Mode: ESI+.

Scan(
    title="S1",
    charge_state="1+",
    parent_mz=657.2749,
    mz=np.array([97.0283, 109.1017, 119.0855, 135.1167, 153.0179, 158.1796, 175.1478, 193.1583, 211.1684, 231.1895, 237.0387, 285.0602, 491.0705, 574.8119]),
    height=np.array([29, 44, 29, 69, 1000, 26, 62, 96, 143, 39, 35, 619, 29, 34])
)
Ion C31H45O15+, likely [M+H]+ of C31H44O15; structure open. Likely class: Fatty Acyls. (p = 0.72). It comes off at 4.8 min.
Annotated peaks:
  285.0602 C12H13O8+
  211.1684 C13H23O2+
  193.1583 C13H21O+
  175.1478 C13H19+
  153.0179 C7H5O4+
  135.1167 C10H15+
  109.1017 C8H13+

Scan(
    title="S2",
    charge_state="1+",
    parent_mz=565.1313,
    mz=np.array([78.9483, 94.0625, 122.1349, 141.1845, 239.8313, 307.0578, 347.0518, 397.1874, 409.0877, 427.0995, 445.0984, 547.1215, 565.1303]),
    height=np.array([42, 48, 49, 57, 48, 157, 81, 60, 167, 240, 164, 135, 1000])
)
Tentative composition C27H26NaO12+. It comes off at 5.0 min.

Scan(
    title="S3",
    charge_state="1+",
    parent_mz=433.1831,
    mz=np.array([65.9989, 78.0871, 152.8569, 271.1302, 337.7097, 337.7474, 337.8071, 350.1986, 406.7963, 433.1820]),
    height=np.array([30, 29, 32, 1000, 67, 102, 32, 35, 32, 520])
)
Tentative composition C21H30NaO8+. (p = 0.83). It comes off at 6.1 min.
Annotated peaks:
  433.1820 C21H30NaO8+ precursor
  271.1302 C15H20NaO3+

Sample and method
Source: Mangifera indica
MS platform: Orbitrap Fusion
Study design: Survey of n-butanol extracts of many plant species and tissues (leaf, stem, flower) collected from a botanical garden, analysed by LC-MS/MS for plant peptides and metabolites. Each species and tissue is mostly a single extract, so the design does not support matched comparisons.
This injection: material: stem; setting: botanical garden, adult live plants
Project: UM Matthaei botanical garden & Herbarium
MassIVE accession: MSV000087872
